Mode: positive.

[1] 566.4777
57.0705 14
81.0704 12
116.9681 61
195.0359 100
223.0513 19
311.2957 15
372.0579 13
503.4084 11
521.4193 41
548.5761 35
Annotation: Likely formula C34H60O5 ([M+NH4]+, ion C34H64NO5+). Some main peaks are unassigned, so the spectrum may be mixed. Retention time: 6.9 min.

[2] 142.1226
58.0659 30 C3H8N+ (loss of C5H8O)
60.0451 4
71.0609 6
72.0451 11 C3H6NO+ (loss of C5H10)
83.0859 3
84.0813 100 C5H10N+ (loss of C3H6O)
92.0213 3
100.1126 3
100.9371 3
142.1226 61 C8H16NO+ precursor
Annotation: Likely formula C8H15NO ([M+H]+, ion C8H16NO+). Estimated probability 0.72. Retention time: 6.9 min.

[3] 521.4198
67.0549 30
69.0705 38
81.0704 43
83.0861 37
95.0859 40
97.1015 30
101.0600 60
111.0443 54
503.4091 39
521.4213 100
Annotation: Low-mass fragments fit 111.0443 C6H7O2+, 101.0600 C5H9O2+, 97.1015 C7H13+, 95.0859 C7H11+, 83.0861 C6H11+, 81.0704 C6H9+, 69.0705 C5H9+, 67.0549 C5H7+. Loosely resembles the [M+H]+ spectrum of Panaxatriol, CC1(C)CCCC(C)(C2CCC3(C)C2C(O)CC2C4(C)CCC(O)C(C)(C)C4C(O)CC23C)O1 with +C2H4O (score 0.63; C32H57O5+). Retention time: 6.9 min.

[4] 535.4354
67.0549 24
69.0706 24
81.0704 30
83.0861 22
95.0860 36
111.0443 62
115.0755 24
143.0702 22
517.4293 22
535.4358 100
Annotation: Tentative formulas, best first: C33H59O5+ (score 0.83, explains 85%). Top candidate: [M+H]+ of C33H58O5. Under C33H59O5+: main product ions: 143.0702 C7H11O3+, 115.0755 C6H11O2+, 111.0443 C6H7O2+, 95.0860 C7H11+, 83.0861 C6H11+, 81.0704 C6H9+, 69.0706 C5H9+, 67.0549 C5H7+. Retention time: 6.9 min.

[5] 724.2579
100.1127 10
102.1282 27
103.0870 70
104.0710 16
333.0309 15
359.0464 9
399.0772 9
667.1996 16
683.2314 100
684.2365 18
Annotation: Low-mass fragments fit 104.0710 C4H10NO2+, 103.0870 C4H11N2O+, 102.1282 C6H16N+, 100.1127 C6H14N+. Retention time: 6.9 min.

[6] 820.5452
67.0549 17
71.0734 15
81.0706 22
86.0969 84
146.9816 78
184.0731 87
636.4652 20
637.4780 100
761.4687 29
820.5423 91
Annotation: Low-mass fragments fit 86.0969 C5H12N+, 81.0706 C6H9+, 67.0549 C5H7+. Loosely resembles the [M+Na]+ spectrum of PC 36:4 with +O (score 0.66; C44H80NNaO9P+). Retention time: 6.9 min.

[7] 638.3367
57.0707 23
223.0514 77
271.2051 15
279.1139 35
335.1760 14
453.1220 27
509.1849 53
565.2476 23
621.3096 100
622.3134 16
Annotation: Composition C33H54NO7P2+; not identified further. Retention time: 6.9 min.

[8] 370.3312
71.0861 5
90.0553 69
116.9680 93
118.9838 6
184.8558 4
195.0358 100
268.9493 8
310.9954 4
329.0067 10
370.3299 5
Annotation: Best ion formula, uncertain: C22H44NO3+. Some main peaks are unassigned, so the spectrum may be mixed. Retention time: 6.9 min.

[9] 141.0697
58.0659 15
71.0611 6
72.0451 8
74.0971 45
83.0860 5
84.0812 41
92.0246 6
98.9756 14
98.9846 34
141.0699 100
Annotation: Not annotated. Retention time: 7.0 min.

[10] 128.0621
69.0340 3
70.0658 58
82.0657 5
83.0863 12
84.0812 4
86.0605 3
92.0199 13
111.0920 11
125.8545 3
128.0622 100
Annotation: Unknown. Retention time: 7.0 min.

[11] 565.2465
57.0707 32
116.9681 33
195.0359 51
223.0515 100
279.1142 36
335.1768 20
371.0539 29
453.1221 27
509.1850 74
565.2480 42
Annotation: Neutral losses: C4H8 to 509.1850. Retention time: 7.0 min.

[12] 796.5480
58.0658 3
60.0815 3
86.0969 18 C5H12N+
92.0214 1
104.1073 1
124.9998 10 C2H6O4P+
184.0731 100 C5H15NO4P+
185.0767 3
778.5364 10
796.5469 2 C44H79NO9P+ precursor
Annotation: Likely formula C44H78NO9P ([M+H]+, ion C44H79NO9P+). Likely class: Glycerophospholipids. Estimated probability 0.80. Retention time: 7.0 min.

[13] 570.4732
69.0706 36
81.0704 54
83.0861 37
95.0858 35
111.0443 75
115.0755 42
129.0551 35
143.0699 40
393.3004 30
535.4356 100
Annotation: Tentative formulas, best first: C33H64NO6+ (score 0.59, explains 73%). Under C33H64NO6+: assigned ions: 535.4356 C33H59O5+, 143.0699 C7H11O3+, 129.0551 C6H9O3+, 115.0755 C6H11O2+, 111.0443 C6H7O2+, 95.0858 C7H11+, 83.0861 C6H11+, 81.0704 C6H9+, 69.0706 C5H9+. Retention time: 7.0 min.

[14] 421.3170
57.0706 10 C4H9+
71.0862 8 C5H11+
83.0221 8
95.0858 8 C7H11+
110.0351 91 C4H4N3O+
112.0508 33 C4H6N3O+
127.0612 18 C4H7N4O+
128.0455 96 C4H6N3O2+
155.0562 100 C5H7N4O2+
376.2963 21 C22H38N3O2+ (loss of CH3NO)
Annotation: Best ion formula, uncertain: C23H41N4O3+. Estimated probability 0.61. Retention time: 7.0 min.

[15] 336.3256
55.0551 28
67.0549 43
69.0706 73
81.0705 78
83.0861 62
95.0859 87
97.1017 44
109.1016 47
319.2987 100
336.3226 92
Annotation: Low-mass fragments fit 109.1016 C8H13+, 97.1017 C7H13+, 95.0859 C7H11+, 83.0861 C6H11+, 81.0705 C6H9+, 67.0549 C5H7+. Retention time: 7.0 min.

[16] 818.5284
86.0969 17 C5H12N+
116.9681 86
117.9714 13
146.9815 9 C2H5NaO4P+
184.0731 40
195.0359 100
196.0394 36
197.0409 8
635.4636 17 C32H69NaO8P+
818.5226 13
Annotation: Probably PC 36:5;O, C44H78NO9P, as [M+Na]+. This ion alone may not settle the call. Estimated probability 0.72. Retention time: 7.0 min.

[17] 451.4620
57.0706 6 C4H9+
58.0659 47 C3H8N+
81.0704 8 C6H9+
84.0813 88 C5H10N+
89.0600 6
123.1169 48 C9H15+
217.0187 3
312.3251 7
378.3728 3
451.4617 100 C29H59N2O+ precursor
Annotation: Likely formula C29H58N2O ([M+H]+, ion C29H59N2O+). Estimated probability 0.85. Retention time: 7.0 min.
Structure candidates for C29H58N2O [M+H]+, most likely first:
- CCCCCCCCCCCCCCCCCCCC(=O)NC1CC(C)(C)NC(C)(C)C1 (in silico), p=19%
- something else, p=81%

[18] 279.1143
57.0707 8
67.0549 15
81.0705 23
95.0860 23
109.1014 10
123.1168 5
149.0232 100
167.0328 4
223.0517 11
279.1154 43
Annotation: Neutral losses: C4H8 to 223.0517. Low-mass fragments fit 109.1014 C8H13+, 95.0860 C7H11+, 81.0705 C6H9+, 67.0549 C5H7+. Tentative formulas, best first: C15H20O3P+ (score 0.10, explains 85%). Retention time: 7.0 min.

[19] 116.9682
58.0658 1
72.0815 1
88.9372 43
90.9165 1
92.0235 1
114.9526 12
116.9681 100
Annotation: Reads as inorganic or metal-containing ion. Estimated probability 0.80. Retention time: 7.0 min.

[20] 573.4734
57.0706 6 C4H9+
125.0710 4 C6H9N2O+
208.1443 10 C11H18N3O+
209.1282 17 C11H17N2O2+
218.1285 9 C12H16N3O+
292.2014 62
472.3906 9 C29H50N3O2+
538.4369 5 C34H56N3O2+ (loss of H2O + NH3)
556.4468 100 C34H58N3O3+ (loss of NH3)
557.4500 13
Annotation: Likely formula C34H57N3O3 ([M+NH4]+, ion C34H61N4O3+). Estimated probability 0.82. Retention time: 7.0 min.
Structure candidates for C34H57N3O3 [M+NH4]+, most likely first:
- CCCCCCCCC=CCCCCCCCC(=O)Nc1cc(NC(=O)C(C)(C)C)cc(NC(=O)C(C)(C)C)c1 (in silico), p=17%
- something else, p=83%

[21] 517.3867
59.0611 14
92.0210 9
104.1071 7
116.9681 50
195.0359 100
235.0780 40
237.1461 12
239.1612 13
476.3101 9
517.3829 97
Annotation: Low-mass fragments fit 104.1071 C5H14NO+. Retention time: 7.0 min.

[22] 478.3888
81.0704 31 C6H9+
93.0703 67 C7H9+
95.0859 33 C7H11+
107.0854 40 C8H11+
109.1014 31 C8H13+
121.1013 30 C9H13+
135.0806 34 C9H11O+
163.1481 54 C12H19+
205.1582 46
223.1688 100 C14H23O2+
Annotation: Best ion formula, uncertain: C29H52NO4+. Estimated probability 0.52. Retention time: 7.0 min.

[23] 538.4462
67.0550 17 C5H7+
81.0705 26 C6H9+
83.0860 14 C6H11+
95.0859 21 C7H11+
101.0601 19 C5H9O2+
111.0444 19 C6H7O2+
116.9682 75
195.0361 100
503.4100 28 C32H55O4+ (loss of H2O + NH3)
521.4200 35 C32H57O5+ (loss of NH3)
Annotation: Best ion formula, uncertain: C32H60NO5+. This scan alone may not settle the call. Estimated probability 0.71. Retention time: 7.0 min.

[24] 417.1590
57.0707 10 C4H9+
75.0000 9
83.0498 7 C5H7O+
117.0102 100
147.0202 13 C5H8O3P+
147.1168 12 C11H15+
165.0309 14
268.2991 7
361.0965 16 C15H23O6P2+ (loss of C4H8)
417.1589 54 C19H31O6P2+ precursor
Annotation: Tentatively CC(C)(C)c1ccc(OP2OCC3(COP(O)OC3)CO2)c(C(C)(C)C)c1 or a related isomer (C19H30O6P2, [M+H]+). Estimated probability 0.51. Retention time: 7.0 min.
Structure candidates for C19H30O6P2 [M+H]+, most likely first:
- CC(C)(C)c1ccc(OP2OCC3(COP(O)OC3)CO2)c(C(C)(C)C)c1, p=42%
- CCCCOP1OCC2(CO1)COP(Oc1ccc(C(C)(C)C)cc1)OC2 (in silico), p=3%
- something else, p=55%

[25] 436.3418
57.0707 12 C4H9+
71.0861 22 C5H11+
149.0231 100 C8H5O3+
165.0312 3
167.0334 16 C8H7O4+
249.2065 3
278.2094 3
279.1580 6
394.3450 10
436.3469 3 C26H46NO4+ precursor
Annotation: Likely formula C26H42O4 ([M+NH4]+, ion C26H46NO4+). Likely class: Benzene and substituted derivatives. Estimated probability 0.89. Retention time: 7.1 min.
Structure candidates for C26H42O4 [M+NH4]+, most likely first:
- Dinonyl phthalate, CCCCCCCCCOC(=O)c1ccccc1C(=O)OCCCCCCCCC, p=11%
- Octyl decyl phthalate, CCCCCCCCCCOC(=O)c1ccccc1C(=O)OCCCCCCCC, p=5%
- 1-O-heptyl 2-O-undecyl benzene-1,2-dicarboxylate, CCCCCCCCCCCOC(=O)c1ccccc1C(=O)OCCCCCCC, p=4%
- bis(2-ethylheptyl) benzene-1,2-dicarboxylate, CCCCCC(CC)COC(=O)c1ccccc1C(=O)OCC(CC)CCCCC, p=3%
- something else, p=77%

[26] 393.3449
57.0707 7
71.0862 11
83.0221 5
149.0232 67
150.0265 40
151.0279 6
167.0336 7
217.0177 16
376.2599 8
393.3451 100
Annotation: Low-mass fragments fit 149.0232 C8H5O3+, 71.0862 C5H11+. Commonly read as 149.0232 (phthalate), though other structures fit. Retention time: 7.1 min.

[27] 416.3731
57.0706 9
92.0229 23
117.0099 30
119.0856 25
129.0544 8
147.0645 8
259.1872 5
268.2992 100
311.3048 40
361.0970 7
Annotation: Best ion formula, uncertain: C24H50NO4+. This scan alone may not settle the call. Retention time: 7.1 min.

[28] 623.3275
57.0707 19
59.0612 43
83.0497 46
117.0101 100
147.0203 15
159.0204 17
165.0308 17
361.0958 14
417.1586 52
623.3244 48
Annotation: Low-mass fragments fit 83.0497 C5H7O+. Retention time: 7.1 min.

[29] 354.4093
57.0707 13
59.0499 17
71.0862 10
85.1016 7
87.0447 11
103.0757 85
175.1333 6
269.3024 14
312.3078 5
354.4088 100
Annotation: Low-mass fragments fit 103.0757 C5H11O2+, 87.0447 C4H7O2+, 85.1016 C6H13+, 71.0862 C5H11+. Retention time: 7.1 min.

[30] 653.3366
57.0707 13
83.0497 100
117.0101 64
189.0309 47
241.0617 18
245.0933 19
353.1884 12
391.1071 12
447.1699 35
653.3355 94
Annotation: Low-mass fragments fit 83.0497 C5H7O+. Retention time: 7.1 min.

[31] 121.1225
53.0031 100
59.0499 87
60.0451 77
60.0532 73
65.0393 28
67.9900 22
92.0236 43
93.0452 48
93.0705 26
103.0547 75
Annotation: No annotation. Retention time: 7.2 min.

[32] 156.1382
58.0659 100 C3H8N+ (loss of C6H10O)
73.0765 7
74.0607 4
81.0705 3
92.0226 7
96.0812 8 C6H10N+ (loss of C3H8O)
97.0764 4
98.0968 82 C6H12N+ (loss of C3H6O)
114.9525 17
156.1382 57 C9H18NO+ precursor
Annotation: Tentatively Triacetonamine, CC1(C)CC(=O)CC(C)(C)N1 (C9H17NO, [M+H]+). Estimated probability 0.66. Retention time: 7.2 min.
Structure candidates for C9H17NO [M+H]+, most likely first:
- Triacetonamine, CC1(C)CC(=O)CC(C)(C)N1, p=66%
- something else, p=34%

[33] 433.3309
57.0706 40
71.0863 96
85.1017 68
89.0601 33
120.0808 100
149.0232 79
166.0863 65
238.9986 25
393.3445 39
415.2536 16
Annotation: Low-mass fragments fit 120.0808 C8H10N+, 89.0601 C4H9O2+, 85.1017 C6H13+. Commonly read as 120.0808 (phenylalanine immonium), 89.0601 (polyethylene glycol unit), though other structures fit. Retention time: 7.2 min.

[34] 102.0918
53.0030 22
58.0659 19 C3H8N+ (loss of C2H4O)
59.0499 100 C3H7O+ (loss of C2H5N)
60.0451 18 C2H6NO+ (loss of C3H6)
60.0533 9
60.0815 5 C3H10N+ (loss of C2H2O)
61.0292 37
72.0815 7 C4H10N+ (loss of CH2O)
74.0970 50 C4H12N+ (loss of CO)
102.0918 12 C5H12NO+ precursor
Annotation: Best ion formula, uncertain: C5H12NO+. Estimated probability 0.90. Retention time: 7.2 min.

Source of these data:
Species: Homo sapiens
Instrument: Q-Exactive MS
Study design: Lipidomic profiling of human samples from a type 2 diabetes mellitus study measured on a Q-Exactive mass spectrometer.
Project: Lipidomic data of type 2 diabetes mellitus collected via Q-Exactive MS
Keywords: metabolomics
